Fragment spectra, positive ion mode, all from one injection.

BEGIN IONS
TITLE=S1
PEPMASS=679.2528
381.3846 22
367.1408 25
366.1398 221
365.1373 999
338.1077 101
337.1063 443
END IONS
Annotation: Tentative formulas, best first: C40H39O10+, score 0.15. It comes off at 9.3 min.

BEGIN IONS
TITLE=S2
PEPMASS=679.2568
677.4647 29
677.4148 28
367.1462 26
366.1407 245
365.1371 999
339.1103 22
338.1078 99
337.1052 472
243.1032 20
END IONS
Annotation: Tentative formulas, best first: C33H43O15+, score 0.24; C28H43N2O17+, score 0.08. It comes off at 9.3 min.

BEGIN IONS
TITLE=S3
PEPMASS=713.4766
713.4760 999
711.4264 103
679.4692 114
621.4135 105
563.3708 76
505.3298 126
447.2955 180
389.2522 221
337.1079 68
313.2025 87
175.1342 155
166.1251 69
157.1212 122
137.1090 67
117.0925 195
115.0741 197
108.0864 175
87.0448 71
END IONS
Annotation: Low-mass fragments fit 137.1090 C8H13N2+, 87.0448 C4H7O2+. It comes off at 9.3 min.

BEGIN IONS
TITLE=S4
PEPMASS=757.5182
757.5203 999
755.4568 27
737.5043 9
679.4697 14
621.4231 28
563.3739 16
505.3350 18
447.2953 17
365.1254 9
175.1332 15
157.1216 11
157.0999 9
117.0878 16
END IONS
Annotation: Tentative composition C42H75N2NaO6P+. Another ion of the same compound would help confirm this. It comes off at 9.3 min.

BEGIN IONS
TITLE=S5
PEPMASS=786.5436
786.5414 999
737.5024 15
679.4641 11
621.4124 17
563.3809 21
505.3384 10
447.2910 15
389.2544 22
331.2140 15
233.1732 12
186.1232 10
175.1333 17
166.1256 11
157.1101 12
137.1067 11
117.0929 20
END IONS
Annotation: Tentative composition C44H78NNaO7P+. Another ion of the same compound would help confirm this. (p = 0.67). It comes off at 9.5 min.
Fragment ions: 117.0929 C6H13O2+; 175.1333 C9H19O3+; 233.1732 C12H25O4+; 786.5414 precursor

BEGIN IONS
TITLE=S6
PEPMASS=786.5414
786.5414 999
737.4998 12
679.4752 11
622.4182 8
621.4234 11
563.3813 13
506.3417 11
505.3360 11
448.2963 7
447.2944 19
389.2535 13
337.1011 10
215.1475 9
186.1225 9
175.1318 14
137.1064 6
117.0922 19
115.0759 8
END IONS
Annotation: Likely the lipid PC O-36:6 (C44H78NO7P, [M+Na]+). Another ion of the same compound would help confirm this. (p = 0.74). It comes off at 9.6 min.
Fragment ions: 115.0759 C6H11O2+; 117.0922 C6H13O2+; 175.1318 C9H19O3+; 786.5414 precursor

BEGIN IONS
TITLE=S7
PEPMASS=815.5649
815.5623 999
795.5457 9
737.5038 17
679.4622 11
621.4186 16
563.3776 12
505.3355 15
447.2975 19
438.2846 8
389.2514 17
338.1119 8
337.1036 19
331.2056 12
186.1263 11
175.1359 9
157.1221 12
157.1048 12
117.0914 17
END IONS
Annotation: Tentative composition C46H81NaO8P+. Another ion of the same compound would help confirm this. (p = 0.59). It comes off at 9.8 min.
Fragment ions: 117.0914 C6H13O2+; 157.1221 C9H17O2+; 815.5623 precursor

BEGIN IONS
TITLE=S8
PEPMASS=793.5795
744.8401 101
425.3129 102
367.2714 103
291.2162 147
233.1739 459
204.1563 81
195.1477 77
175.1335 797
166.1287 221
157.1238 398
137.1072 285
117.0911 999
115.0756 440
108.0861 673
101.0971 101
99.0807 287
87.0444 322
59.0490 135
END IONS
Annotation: Tentative composition C46H82O8P+. Another ion of the same compound would help confirm this. (p = 0.54). It comes off at 9.8 min.
Fragment ions: 59.0490 C3H7O+; 87.0444 C4H7O2+; 99.0807 C6H11O+; 101.0971 C6H13O+; 115.0756 C6H11O2+; 117.0911 C6H13O2+; 157.1238 C9H17O2+; 175.1335 C9H19O3+; 233.1739 C12H25O4+; 291.2162 C15H31O5+

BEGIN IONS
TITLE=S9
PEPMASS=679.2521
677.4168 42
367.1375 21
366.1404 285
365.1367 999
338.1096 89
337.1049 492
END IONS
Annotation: Tentative formulas, best first: C40H39O10+, score 0.12. It comes off at 9.9 min.

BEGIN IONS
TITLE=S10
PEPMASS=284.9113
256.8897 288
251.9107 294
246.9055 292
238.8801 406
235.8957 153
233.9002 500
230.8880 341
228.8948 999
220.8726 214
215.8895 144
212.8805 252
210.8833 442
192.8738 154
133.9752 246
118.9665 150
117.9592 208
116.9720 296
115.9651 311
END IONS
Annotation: Likely inorganic or metal-containing ion. (p = 0.80). It comes off at 10.3 min.

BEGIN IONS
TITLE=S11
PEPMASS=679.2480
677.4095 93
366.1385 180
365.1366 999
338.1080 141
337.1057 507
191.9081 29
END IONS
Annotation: Tentative formulas, best first: C29H43O18+, score 0.27. It comes off at 10.4 min.

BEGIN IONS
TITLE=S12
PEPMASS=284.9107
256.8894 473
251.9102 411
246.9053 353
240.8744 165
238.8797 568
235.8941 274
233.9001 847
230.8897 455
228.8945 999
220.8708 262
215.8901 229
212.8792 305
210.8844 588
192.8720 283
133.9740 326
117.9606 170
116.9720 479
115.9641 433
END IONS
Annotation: Likely inorganic or metal-containing ion. (p = 0.80). It comes off at 10.8 min.

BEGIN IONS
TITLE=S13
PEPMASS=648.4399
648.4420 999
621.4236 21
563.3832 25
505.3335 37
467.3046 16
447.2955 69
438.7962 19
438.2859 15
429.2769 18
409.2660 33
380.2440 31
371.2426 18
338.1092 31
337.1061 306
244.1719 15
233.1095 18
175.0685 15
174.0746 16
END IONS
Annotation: Tentative formulas, best first: C37H63NO6P+, score 0.09. It comes off at 10.8 min.

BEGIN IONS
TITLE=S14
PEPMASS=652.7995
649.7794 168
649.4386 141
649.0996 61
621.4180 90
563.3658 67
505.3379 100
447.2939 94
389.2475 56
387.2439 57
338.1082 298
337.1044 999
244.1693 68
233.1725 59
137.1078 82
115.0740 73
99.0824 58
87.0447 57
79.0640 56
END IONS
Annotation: Low-mass fragments fit 99.0824 C6H11O+, 87.0447 C4H7O2+. It comes off at 11.1 min.

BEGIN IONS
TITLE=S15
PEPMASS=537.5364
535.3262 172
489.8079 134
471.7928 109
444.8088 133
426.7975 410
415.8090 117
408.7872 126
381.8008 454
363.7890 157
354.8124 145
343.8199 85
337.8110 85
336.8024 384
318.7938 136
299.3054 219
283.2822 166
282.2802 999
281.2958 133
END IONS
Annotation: Tentatively N-[2-(hexadecanoylamino)ethyl]hexadecanamide, CCCCCCCCCCCCCCCC(=O)NCCNC(=O)CCCCCCCCCCCCCCC or a related isomer (C34H68N2O2, [M+H]+). Some main peaks are unassigned, so the spectrum may be mixed. It comes off at 11.3 min.

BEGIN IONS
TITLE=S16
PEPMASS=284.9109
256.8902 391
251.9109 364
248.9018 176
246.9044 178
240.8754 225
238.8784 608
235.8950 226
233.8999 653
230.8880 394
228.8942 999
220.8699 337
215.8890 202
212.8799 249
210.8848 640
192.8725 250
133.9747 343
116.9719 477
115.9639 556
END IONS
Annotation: Likely inorganic or metal-containing ion. (p = 0.80). It comes off at 11.4 min.

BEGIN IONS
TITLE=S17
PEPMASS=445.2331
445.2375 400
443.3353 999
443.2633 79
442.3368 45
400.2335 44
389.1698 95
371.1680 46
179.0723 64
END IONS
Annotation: The ion is C20H39NaO7P+. Another ion of the same compound would help confirm this. Some main peaks are unassigned, so the spectrum may be mixed. It comes off at 11.6 min.

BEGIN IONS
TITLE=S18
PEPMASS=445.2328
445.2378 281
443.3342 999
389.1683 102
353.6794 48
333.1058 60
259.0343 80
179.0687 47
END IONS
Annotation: Tentative composition C20H39NaO7P+. Some main peaks are unassigned, so the spectrum may be mixed. It comes off at 11.7 min.

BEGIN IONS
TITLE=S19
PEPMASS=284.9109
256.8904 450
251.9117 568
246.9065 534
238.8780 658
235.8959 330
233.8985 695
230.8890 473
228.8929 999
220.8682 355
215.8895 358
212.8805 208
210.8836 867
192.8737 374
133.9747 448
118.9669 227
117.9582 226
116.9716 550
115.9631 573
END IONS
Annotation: Likely inorganic or metal-containing ion. (p = 0.80). It comes off at 11.9 min.

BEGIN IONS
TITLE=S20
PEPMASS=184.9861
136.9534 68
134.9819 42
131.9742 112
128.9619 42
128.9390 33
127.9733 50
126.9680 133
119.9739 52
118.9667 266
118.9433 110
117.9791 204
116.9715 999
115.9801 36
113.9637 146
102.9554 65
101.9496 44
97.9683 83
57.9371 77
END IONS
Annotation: Likely inorganic or metal-containing ion. (p = 0.80). It comes off at 12.3 min.

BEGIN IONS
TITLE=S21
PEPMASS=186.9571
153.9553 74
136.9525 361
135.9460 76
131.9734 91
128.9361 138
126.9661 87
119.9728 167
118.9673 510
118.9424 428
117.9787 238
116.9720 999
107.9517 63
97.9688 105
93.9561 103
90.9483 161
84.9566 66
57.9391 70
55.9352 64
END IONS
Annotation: Likely inorganic or metal-containing ion. (p = 0.80). It comes off at 12.4 min.

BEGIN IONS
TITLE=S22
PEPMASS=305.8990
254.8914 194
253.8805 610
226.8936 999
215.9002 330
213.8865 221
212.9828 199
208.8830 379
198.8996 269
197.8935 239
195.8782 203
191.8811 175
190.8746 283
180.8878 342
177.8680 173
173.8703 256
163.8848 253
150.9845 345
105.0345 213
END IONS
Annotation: Likely inorganic or metal-containing ion. (p = 0.80). It comes off at 12.4 min.

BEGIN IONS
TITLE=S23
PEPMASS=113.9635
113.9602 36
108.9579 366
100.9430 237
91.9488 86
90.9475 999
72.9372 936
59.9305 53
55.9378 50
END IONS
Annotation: Likely inorganic or metal-containing ion. (p = 0.80). It comes off at 12.4 min.

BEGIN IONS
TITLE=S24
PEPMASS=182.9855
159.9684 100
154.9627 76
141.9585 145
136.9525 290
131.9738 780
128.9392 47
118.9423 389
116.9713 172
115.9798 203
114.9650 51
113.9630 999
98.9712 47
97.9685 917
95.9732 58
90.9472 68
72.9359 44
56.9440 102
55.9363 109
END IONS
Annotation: Likely inorganic or metal-containing ion. (p = 0.80). It comes off at 12.5 min.

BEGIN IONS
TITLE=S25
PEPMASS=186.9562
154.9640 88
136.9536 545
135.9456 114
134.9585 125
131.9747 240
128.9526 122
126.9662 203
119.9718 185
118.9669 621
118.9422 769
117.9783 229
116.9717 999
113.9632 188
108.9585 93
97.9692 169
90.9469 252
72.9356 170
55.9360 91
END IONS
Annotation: Likely inorganic or metal-containing ion. (p = 0.80). It comes off at 12.5 min.

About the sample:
Source: Homo sapiens
Acquired on: maXis
Preparation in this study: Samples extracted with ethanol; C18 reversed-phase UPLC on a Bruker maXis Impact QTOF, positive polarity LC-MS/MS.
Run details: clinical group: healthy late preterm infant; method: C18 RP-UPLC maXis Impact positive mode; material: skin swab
